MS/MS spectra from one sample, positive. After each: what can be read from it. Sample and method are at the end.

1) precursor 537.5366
- strong (over 33%): 282.2793 [C18H36NO+] 281.2953 [C18H37N2+]
- medium (8 to 33%): 299.3057 [C18H39N2O+]
- weak (up to 8%): 537.5381 [C34H69N2O2+ (precursor)]
Which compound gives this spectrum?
[M+H]+ of C34H68N2O2; probably N-[2-(hexadecanoylamino)ethyl]hexadecanamide, CCCCCCCCCCCCCCCC(=O)NCCNC(=O)CCCCCCCCCCCCCCC or a near isomer. (p = 0.73). Retention time: 7.2 min.
Possible structures for C34H68N2O2 [M+H]+ (probability): N-[2-(hexadecanoylamino)ethyl]hexadecanamide, CCCCCCCCCCCCCCCC(=O)NCCNC(=O)CCCCCCCCCCCCCCC, p=0.73 | 2-hexyl-N-[2-(2-hexyldecanoylamino)ethyl]decanamide, CCCCCCCCC(CCCCCC)C(=O)NCCNC(=O)C(CCCCCC)CCCCCCCC, p=0.04 | not listed, p=0.23

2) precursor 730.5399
- strong (over 33%): 573.4883 [C37H65O4+] 601.5182 [C39H69O4+] 134.9822
- medium (8 to 33%): 618.4572 81.0702 [C6H9+] 93.0699 [C7H9+] 95.0857 [C7H11+] 109.1014 [C8H13+] 169.0265 [C4H10O5P+] 107.0858 [C8H11+] 79.0546 [C6H7+] 97.1013 [C7H13+] 83.0857 [C6H11+]
- weak (up to 8%): 121.1013 [C9H13+]
What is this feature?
Tentative composition C40H77NO8P+. (p = 0.77). Retention time: 7.3 min.

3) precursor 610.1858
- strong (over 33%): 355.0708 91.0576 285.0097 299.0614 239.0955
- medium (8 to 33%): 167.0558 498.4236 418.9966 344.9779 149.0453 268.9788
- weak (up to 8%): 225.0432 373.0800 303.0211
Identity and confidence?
Reads as siloxane background ion. (p = 0.95). Retention time: 7.3 min.

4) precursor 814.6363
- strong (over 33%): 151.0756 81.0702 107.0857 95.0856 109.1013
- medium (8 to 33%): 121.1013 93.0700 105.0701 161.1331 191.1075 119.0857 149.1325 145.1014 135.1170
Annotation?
Low-mass fragments fit 161.1331 C12H17+, 151.0756 C9H11O2+, 149.1325 C11H17+, 145.1014 C11H13+, 135.1170 C10H15+, 121.1013 C9H13+, 119.0857 C9H11+, 109.1013 C8H13+, 107.0857 C8H11+, 105.0701 C8H9+, 95.0856 C7H11+, 93.0700 C7H9+, 81.0702 C6H9+. Retention time: 7.3 min.

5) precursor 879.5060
- strong (over 33%): 547.2350 [C33H31N4O4+] 607.2572 [C35H35N4O6+]
- medium (8 to 33%): 606.2458 579.2611 [C34H35N4O5+] 81.0700 [C6H9+]
- weak (up to 8%): 519.2388 [C32H31N4O3+] 95.0857 533.2092 360.2345 207.9569 75.0621
Best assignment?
C55H67N4O6+; most likely C55H66N4O6 as [M+H]+. No structure assigned. (p = 0.81). Retention time: 7.4 min.
Possible structures for C55H66N4O6 [M+H]+ (probability): C=Cc1c(C)c2cc3nc(c4c5[nH]c(cc6nc(cc1[nH]2)C(C=O)=C6CC)c(C)c5C(=O)C4C(=O)OC)C(CCC(=O)OCC=C(C)CCC=C(C)CCC=C(C)CCC=C(C)C)C3C, p=0.29 | CCC1=C(C)c2cc3[nH]c(cc4nc(c5c6[nH]c(cc1n2)c(C)c6C(=O)C5C(=O)OC)C(CCC(=O)OCC=C(C)CCC=C(C)CCC=C(C)CCC=C(C)C)=C4C)c(C)c3C(C)=O, p=0.24 | not listed, p=0.47

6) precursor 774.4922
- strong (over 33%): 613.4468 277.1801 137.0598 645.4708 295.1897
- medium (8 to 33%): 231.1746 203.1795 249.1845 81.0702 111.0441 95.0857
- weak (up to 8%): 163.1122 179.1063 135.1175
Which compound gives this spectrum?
Low-mass fragments fit 163.1122 C11H15O+, 111.0441 C6H7O2+, 95.0857 C7H11+, 81.0702 C6H9+. Retention time: 7.4 min.

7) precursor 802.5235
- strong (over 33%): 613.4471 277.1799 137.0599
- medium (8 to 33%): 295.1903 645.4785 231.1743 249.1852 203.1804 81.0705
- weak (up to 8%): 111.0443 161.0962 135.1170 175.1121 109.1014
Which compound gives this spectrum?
Low-mass fragments fit 137.0599 C8H9O2+, 135.1170 C10H15+, 111.0443 C6H7O2+, 81.0705 C6H9+. Retention time: 7.4 min.

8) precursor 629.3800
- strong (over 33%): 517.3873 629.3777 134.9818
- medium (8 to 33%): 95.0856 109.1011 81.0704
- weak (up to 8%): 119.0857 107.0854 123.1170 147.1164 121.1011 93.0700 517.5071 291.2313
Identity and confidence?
Candidate ion formulas, none certain: C31H59NaO9P+, score 0.57. If right, neutral C31H59O9P, [M+Na]+. If C31H59NaO9P+: fragment formulas: 517.3873 C30H54NaO5+, 147.1164 C11H15+, 134.9818 CH5NaO4P+, 123.1170 C9H15+, 119.0857 C9H11+, 109.1011 C8H13+, 107.0854 C8H11+, 95.0856 C7H11+, 81.0704 C6H9+. Retention time: 7.4 min.

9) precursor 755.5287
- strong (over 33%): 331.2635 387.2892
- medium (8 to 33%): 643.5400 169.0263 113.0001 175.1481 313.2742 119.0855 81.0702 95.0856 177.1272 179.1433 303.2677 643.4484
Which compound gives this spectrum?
Low-mass fragments fit 119.0855 C9H11+, 95.0856 C7H11+, 81.0702 C6H9+. Retention time: 7.4 min.

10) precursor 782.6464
- strong (over 33%): 151.0756 [C9H11O2+] 95.0857 [C7H11+] 81.0702 [C6H9+] 109.1013 [C8H13+] 121.1014 [C9H13+] 107.0855 [C8H11+]
- medium (8 to 33%): 135.1170 [C10H15+] 149.1327 [C11H17+] 93.0700 [C7H9+] 123.1171 [C9H15+] 133.1013 [C10H13+] 147.1171 [C11H15+] 119.0858 [C9H11+] 161.1329 [C12H17+]
Annotation?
Tentative composition C53H84NO3+. (p = 0.61). Retention time: 7.4 min.
Possible structures for C53H80O3 [M+NH4]+ (probability): CC(C)=CCCC(C)=CCCC(C)=CCCC(C)=CCCC(C)=CCCC(C)=CCCC(C)=CCCC(C)=CC(O)CC(C)=CCC1=CC(=O)C(C)=C(C)C1=O, p=0.14 | not listed, p=0.86

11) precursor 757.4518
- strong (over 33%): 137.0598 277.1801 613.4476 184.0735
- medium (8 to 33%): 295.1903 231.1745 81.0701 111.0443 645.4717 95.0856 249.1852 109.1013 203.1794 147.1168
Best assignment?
Low-mass fragments fit 147.1168 C11H15+, 111.0443 C6H7O2+, 109.1013 C8H13+, 95.0856 C7H11+, 81.0701 C6H9+. Candidate ion formulas, none certain: C43H65O11+, score 0.32. Retention time: 7.4 min.

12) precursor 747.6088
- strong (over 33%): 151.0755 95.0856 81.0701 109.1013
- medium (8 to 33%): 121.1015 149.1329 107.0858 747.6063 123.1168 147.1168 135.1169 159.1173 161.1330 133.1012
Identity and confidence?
Candidate ion formulas, none certain: C53H79O2+, score 0.72; C41H83N2O9+, score 0.10. If right, neutral C53H78O2, [M+H]+. If C53H79O2+: main product ions: 161.1330 C12H17+, 159.1173 C12H15+, 151.0755 C9H11O2+, 149.1329 C11H17+, 147.1168 C11H15+, 135.1169 C10H15+, 133.1012 C10H13+, 123.1168 C9H15+, 121.1015 C9H13+, 109.1013 C8H13+, 107.0858 C8H11+, 95.0856 C7H11+, 81.0701 C6H9+. Retention time: 7.4 min.

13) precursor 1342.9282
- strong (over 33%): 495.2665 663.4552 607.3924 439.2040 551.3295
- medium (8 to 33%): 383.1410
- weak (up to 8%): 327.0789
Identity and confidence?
Tentative composition C84H130NO8P2+. This ion alone may not settle the call. Some main peaks are unassigned, so the spectrum may be mixed. Retention time: 7.6 min.

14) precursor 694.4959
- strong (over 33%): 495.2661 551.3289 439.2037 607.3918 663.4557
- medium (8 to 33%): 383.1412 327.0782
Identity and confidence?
Candidate ion formulas, none certain: C43H69NO4P+, score 0.13. Retention time: 7.6 min.

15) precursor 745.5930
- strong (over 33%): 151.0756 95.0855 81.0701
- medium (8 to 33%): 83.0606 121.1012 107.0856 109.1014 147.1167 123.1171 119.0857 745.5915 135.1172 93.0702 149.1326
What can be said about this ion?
Candidate ion formulas, none certain: C53H77O2+, score 0.76; C41H81N2O9+, score 0.11. If right, neutral C53H76O2, [M+H]+. If C53H77O2+: main product ions: 151.0756 C9H11O2+, 149.1326 C11H17+, 147.1167 C11H15+, 135.1172 C10H15+, 123.1171 C9H15+, 121.1012 C9H13+, 119.0857 C9H11+, 109.1014 C8H13+, 107.0856 C8H11+, 95.0855 C7H11+, 93.0702 C7H9+, 81.0701 C6H9+. Retention time: 7.6 min.

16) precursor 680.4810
- strong (over 33%): 495.2664 [C30H40O4P+] 439.2038 [C26H32O4P+] 551.3290 [C34H48O4P+] 607.3918 [C38H56O4P+] 383.1412 [C22H24O4P+]
- medium (8 to 33%): 663.4547 [C42H64O4P+] 327.0782 [C18H16O4P+]
Best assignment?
Likely Tris(2,4-di-tert-butylphenyl)phosphate, CC(C)(C)c1ccc(OP(=O)(Oc2ccc(C(C)(C)C)cc2C(C)(C)C)Oc2ccc(C(C)(C)C)cc2C(C)(C)C)c(C(C)(C)C)c1 (C42H63O4P, [M+NH4]+). Class: Organic phosphoric acids and derivatives. (p = 0.84). Retention time: 7.6 min.
Possible structures for C42H63O4P [M+NH4]+ (probability): Tris(2,4-di-tert-butylphenyl)phosphate, CC(C)(C)c1ccc(OP(=O)(Oc2ccc(C(C)(C)C)cc2C(C)(C)C)Oc2ccc(C(C)(C)C)cc2C(C)(C)C)c(C(C)(C)C)c1, p=0.84 | not listed, p=0.16

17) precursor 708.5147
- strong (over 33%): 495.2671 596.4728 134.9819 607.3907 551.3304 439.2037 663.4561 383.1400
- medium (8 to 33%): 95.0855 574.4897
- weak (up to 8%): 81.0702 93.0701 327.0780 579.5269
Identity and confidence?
Neutral losses: C2H7N to 663.4561. Low-mass fragments fit 95.0855 C7H11+, 93.0701 C7H9+, 81.0702 C6H9+. Retention time: 7.7 min.

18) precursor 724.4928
- strong (over 33%): 595.4730 [C39H63O4+]
- medium (8 to 33%): 93.0700 [C7H9+] 95.0856 [C7H11+] 121.1012 [C9H13+] 79.0546 [C6H7+] 81.0702 [C6H9+] 107.0856 [C8H11+] 105.0698 [C8H9+] 109.1015 [C8H13+] 135.1173 [C10H15+] 91.0543 [C7H7+] 119.0856 [C9H11+] 133.1009 [C10H13+] 131.0857 [C10H11+]
Best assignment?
Tentative composition C40H71NO8P+. (p = 0.86). Retention time: 7.7 min.

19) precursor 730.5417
- strong (over 33%): 601.5198 [C39H69O4+] 573.4890 [C37H65O4+]
- medium (8 to 33%): 95.0857 [C7H11+] 81.0702 [C6H9+] 93.0700 [C7H9+] 169.0264 [C4H10O5P+] 109.1014 [C8H13+] 121.1015 [C9H13+] 107.0856 [C8H11+] 79.0543 [C6H7+] 85.1015 [C6H13+] 119.0857 [C9H11+] 91.0543 [C7H7+] 135.1169 [C10H15+]
Identity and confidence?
Tentative composition C40H77NO8P+. (p = 0.55). Retention time: 7.7 min.

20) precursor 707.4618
- strong (over 33%): 595.4705 134.9819 [CH5NaO4P+]
- medium (8 to 33%): 707.4636 [C38H69NaO8P+ (precursor)] 573.4884 [C37H65O4+] 95.0855 [C7H11+] 81.0702 [C6H9+] 93.0701 [C7H9+] 578.5188 109.1014 [C8H13+]
- weak (up to 8%): 121.1014 [C9H13+] 79.0546 [C6H7+] 83.0858 [C6H11+] 107.0856 [C8H11+] 135.1167
Annotation?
C38H69NaO8P+; most likely C38H69O8P as [M+Na]+. No structure assigned. (p = 0.94). Retention time: 7.7 min.
Possible structures for C38H69O8P [M+Na]+ (probability): CCC=CCC=CCC=CCCCCCCCC(=O)OC(COC(=O)CCCCCCCCCCCCCCC)COP(=O)(O)OC, p=0.30 | CCC=CCC=CCC=CCCCCCCCC(=O)OCC(COP(=O)(O)OC)OC(=O)CCCCCCCCCCCCCCC (in silico), p=0.04 | CCCCC=CCC=CCCCCCCCC(=O)OC(COC(=O)CCCCCCCC=CCCCCCCC)COP(=O)(O)OC, p=0.03 | not listed, p=0.63

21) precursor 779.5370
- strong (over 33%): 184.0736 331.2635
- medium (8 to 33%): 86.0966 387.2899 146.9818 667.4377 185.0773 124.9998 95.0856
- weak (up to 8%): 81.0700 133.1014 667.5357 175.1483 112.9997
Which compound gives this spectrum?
Tentative composition C42H78NNaO8P+. The selected precursor is its M+1 isotope peak. (p = 0.56). Retention time: 7.7 min.

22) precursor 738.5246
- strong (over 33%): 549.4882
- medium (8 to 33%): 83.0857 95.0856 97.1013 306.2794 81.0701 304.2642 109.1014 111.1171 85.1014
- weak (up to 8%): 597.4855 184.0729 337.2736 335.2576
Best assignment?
Low-mass fragments fit 111.1171 C8H15+, 109.1014 C8H13+, 97.1013 C7H13+, 95.0856 C7H11+, 85.1014 C6H13+, 83.0857 C6H11+, 81.0701 C6H9+. Retention time: 7.7 min.

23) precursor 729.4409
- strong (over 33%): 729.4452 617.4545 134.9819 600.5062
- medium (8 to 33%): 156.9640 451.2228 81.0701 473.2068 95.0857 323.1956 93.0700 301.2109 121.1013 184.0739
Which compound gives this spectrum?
Low-mass fragments fit 121.1013 C9H13+, 95.0857 C7H11+, 93.0700 C7H9+, 81.0701 C6H9+. Retention time: 7.7 min.

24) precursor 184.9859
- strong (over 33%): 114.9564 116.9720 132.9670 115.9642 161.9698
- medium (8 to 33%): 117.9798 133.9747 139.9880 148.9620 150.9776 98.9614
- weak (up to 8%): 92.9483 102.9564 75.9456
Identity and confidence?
Reads as inorganic or metal-containing ion. (p = 0.80). Retention time: 7.7 min.

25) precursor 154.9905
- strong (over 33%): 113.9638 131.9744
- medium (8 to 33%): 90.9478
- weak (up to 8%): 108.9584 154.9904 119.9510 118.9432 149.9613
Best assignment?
Reads as inorganic or metal-containing ion. (p = 0.80). Retention time: 7.8 min.

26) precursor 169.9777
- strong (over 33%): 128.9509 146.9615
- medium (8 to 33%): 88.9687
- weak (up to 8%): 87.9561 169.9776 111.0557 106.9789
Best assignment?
Reads as inorganic or metal-containing ion. (p = 0.80). Retention time: 7.8 min.

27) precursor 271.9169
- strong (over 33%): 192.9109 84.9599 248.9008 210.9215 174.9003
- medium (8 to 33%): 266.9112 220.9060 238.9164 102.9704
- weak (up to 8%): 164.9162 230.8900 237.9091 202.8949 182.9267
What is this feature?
Reads as inorganic or metal-containing ion. (p = 0.80). Retention time: 7.8 min.

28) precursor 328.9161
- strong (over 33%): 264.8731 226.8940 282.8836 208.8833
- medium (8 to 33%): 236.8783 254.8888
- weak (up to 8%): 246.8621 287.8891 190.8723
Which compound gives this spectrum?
Reads as inorganic or metal-containing ion. (p = 0.80). Retention time: 7.8 min.

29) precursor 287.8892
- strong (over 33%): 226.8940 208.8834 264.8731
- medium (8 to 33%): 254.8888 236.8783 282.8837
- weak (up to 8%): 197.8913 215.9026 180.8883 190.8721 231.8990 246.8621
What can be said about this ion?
Reads as inorganic or metal-containing ion. (p = 0.80). Retention time: 7.8 min.

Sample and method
Species: Cucumis melo
Acquired on: Q Exactive
Sample metadata: treatment: Pseudomonas 1606 and 3610 together; material: leaf 6
Study: bacterized plants
